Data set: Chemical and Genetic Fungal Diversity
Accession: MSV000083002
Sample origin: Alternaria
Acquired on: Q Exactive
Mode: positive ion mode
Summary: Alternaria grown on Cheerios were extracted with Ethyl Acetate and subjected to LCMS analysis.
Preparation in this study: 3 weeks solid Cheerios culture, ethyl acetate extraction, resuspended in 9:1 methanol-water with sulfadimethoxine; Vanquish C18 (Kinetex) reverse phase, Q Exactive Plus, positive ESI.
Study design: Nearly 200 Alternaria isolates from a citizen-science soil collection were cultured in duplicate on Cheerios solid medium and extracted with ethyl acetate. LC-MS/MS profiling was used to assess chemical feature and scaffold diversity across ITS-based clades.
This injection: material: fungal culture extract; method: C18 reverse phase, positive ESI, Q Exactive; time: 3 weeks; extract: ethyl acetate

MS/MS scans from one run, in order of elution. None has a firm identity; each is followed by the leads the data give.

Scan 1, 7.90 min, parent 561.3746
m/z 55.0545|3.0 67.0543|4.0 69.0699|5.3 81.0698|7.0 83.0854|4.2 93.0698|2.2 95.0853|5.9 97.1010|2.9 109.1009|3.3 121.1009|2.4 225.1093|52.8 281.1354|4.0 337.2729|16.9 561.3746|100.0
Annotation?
Best ion formula, uncertain: C31H54NaO7+.

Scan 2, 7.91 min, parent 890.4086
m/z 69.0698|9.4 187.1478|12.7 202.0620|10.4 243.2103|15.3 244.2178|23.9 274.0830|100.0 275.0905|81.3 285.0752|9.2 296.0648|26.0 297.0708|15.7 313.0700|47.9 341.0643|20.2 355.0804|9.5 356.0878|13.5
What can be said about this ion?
Small ions: 69.0698 C5H9+.

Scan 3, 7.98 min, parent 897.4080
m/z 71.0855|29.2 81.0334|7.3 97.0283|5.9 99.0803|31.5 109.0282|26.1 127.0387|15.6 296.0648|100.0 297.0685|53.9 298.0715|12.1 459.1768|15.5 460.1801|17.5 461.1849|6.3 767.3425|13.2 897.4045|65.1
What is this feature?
Small ions: 109.0282 C6H5O2+, 99.0803 C6H11O+, 71.0855 C5H11+.

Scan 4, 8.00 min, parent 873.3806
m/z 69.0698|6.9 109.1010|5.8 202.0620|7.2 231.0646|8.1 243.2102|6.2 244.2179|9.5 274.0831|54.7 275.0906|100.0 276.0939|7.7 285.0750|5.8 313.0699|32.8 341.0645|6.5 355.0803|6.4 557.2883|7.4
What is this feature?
Small ions: 109.1010 C8H13+, 69.0698 C5H9+.

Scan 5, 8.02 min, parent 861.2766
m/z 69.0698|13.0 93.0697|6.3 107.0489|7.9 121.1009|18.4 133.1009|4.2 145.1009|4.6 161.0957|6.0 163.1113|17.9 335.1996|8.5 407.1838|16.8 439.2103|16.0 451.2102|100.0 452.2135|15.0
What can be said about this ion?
Small ions: 163.1113 C11H15O+, 107.0489 C7H7O+, 69.0698 C5H9+.

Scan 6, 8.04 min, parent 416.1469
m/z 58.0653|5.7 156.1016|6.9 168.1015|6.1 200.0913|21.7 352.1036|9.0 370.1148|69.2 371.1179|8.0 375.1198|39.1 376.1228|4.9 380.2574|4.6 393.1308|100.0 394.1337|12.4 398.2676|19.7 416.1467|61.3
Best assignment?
Small ions: 156.1016 C8H14NO2+, 58.0653 C3H8N+.

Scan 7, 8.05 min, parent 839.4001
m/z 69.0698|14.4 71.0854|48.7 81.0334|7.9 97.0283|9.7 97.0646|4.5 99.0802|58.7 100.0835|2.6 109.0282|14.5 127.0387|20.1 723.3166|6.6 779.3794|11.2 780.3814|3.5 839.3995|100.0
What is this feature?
Mass differences fit C2H4O2 to 779.3794. Ion C40H64NaO17+, likely [M+Na]+ of C40H64O17; structure open. This ion alone may not settle the call.

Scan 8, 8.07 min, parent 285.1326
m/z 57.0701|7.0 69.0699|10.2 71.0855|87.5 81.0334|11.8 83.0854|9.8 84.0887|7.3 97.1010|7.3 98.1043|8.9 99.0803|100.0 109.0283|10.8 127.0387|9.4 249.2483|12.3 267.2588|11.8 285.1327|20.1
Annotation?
Best ion formula, uncertain: C14H21O6+.

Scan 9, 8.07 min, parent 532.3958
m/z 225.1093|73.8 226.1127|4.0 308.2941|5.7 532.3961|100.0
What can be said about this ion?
Best ion formula, uncertain: C30H55NNaO5+. This ion alone may not settle the call.

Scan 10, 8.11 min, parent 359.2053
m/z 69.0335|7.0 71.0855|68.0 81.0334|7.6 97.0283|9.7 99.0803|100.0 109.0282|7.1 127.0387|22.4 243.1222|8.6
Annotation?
Ion formula C18H31O7+; adduct and structure open. A better scan would help confirm this.

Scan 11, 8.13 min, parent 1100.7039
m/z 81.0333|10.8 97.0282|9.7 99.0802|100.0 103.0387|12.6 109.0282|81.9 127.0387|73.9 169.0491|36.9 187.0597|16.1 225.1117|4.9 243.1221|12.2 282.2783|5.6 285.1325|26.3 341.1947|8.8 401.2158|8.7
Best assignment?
Small ions: 127.0387 C6H7O3+, 109.0282 C6H5O2+, 99.0802 C6H11O+.

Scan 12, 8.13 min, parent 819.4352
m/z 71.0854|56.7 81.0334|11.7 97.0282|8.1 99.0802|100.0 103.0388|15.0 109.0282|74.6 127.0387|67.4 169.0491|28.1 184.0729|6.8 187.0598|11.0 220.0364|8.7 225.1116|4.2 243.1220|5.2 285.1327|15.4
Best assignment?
Small ions: 127.0387 C6H7O3+, 109.0282 C6H5O2+, 99.0802 C6H11O+.

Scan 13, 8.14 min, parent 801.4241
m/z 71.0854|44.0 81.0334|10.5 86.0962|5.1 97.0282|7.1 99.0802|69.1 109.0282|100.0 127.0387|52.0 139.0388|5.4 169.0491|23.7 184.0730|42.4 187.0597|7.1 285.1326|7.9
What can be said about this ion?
Small ions: 127.0387 C6H7O3+, 109.0282 C6H5O2+, 99.0802 C6H11O+.

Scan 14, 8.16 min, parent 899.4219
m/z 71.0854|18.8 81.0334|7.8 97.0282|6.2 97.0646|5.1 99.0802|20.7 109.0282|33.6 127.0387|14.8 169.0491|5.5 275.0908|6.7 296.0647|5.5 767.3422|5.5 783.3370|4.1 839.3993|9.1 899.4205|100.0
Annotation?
Mass differences fit C2H4O2 to 839.3993. Best ion formula, uncertain: C42H68NaO19+.

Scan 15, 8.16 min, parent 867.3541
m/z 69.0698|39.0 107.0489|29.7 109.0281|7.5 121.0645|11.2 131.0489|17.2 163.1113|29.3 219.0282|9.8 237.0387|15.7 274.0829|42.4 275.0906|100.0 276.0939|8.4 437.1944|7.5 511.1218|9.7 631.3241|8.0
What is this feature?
Small ions: 163.1113 C11H15O+, 107.0489 C7H7O+, 69.0698 C5H9+.

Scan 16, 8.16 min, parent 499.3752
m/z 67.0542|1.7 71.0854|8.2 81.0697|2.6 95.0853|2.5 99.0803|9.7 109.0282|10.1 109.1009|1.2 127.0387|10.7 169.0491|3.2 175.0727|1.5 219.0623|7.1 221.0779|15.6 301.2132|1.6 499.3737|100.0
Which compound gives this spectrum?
Best ion formula, uncertain: C30H52NaO4+.

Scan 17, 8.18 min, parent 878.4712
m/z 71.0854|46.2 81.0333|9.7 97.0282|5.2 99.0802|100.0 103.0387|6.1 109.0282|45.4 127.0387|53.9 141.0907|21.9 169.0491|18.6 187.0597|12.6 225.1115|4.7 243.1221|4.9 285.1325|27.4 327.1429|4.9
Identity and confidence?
Ion C42H72NO18+, likely [M+NH4]+ of C42H68O18; structure open.

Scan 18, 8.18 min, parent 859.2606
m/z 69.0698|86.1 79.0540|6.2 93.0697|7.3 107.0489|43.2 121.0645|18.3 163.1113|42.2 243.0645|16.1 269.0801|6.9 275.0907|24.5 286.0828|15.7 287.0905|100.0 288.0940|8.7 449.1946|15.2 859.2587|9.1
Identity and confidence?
Small ions: 163.1113 C11H15O+, 107.0489 C7H7O+, 69.0698 C5H9+.

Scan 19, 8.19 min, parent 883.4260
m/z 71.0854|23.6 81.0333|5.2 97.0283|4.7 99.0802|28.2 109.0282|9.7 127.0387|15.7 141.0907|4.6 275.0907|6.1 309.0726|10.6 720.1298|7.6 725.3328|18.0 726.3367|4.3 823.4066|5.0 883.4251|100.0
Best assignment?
Mass differences fit C2H4O2 to 823.4066. Best ion formula, uncertain: C42H68NaO18+. A better scan would help confirm this.

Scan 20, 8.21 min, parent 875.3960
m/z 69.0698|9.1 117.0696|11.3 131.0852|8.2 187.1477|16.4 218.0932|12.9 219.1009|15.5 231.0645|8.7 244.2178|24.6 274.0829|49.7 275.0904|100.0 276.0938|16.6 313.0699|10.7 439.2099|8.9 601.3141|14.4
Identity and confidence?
Small ions: 131.0852 C10H11+, 117.0696 C9H9+, 69.0698 C5H9+.

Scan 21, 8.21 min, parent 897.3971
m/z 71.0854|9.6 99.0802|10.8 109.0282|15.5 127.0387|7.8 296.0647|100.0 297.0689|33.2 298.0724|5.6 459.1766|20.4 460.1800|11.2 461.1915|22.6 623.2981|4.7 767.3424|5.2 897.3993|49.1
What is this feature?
Small ions: 109.0282 C6H5O2+, 99.0802 C6H11O+, 71.0854 C5H11+.

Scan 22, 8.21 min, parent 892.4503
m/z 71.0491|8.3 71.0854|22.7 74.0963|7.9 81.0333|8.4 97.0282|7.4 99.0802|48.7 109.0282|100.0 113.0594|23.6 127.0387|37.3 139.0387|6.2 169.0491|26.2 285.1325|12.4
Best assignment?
Best ion formula, uncertain: C42H70NO19+.

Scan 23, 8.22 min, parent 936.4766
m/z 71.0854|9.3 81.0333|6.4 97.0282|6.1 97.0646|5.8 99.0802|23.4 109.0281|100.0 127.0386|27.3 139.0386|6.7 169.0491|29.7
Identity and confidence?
Best ion formula, uncertain: C44H74NO20+.

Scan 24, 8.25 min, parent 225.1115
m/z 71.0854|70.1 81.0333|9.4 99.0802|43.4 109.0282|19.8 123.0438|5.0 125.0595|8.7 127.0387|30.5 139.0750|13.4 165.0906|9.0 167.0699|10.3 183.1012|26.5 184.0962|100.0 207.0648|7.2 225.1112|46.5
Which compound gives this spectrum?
Mass differences fit C2H2O to 183.1012. Ion C12H17O4+, likely [M+H]+ of C12H16O4; structure open.

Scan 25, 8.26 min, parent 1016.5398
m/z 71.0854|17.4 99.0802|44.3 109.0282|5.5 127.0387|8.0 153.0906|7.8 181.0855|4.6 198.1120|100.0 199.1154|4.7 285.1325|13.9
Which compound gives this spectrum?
Small ions: 127.0387 C6H7O3+, 99.0802 C6H11O+, 71.0854 C5H11+.

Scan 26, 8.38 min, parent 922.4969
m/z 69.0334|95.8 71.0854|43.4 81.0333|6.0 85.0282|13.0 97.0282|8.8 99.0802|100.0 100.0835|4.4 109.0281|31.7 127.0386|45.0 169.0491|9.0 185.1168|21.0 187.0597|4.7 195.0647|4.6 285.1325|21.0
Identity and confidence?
Best ion formula, uncertain: C44H76NO19+.

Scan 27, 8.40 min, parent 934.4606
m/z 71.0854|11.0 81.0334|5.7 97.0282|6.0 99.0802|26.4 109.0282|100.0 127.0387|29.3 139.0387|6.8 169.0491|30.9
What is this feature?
Best ion formula, uncertain: C44H72NO20+.

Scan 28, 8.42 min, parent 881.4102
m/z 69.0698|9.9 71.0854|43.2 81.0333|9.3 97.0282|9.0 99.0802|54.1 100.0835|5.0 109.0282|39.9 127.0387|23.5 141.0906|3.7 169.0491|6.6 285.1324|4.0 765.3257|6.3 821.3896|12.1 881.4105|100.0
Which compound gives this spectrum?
Mass differences fit C2H4O2 to 821.3896. Small ions: 109.0282 C6H5O2+, 99.0802 C6H11O+, 71.0854 C5H11+.

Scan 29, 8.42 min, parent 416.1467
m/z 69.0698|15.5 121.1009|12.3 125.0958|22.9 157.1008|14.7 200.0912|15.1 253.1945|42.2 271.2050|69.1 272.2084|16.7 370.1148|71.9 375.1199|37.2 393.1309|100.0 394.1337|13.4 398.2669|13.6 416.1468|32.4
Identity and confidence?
Small ions: 157.1008 C12H13+, 125.0958 C8H13O+, 69.0698 C5H9+.
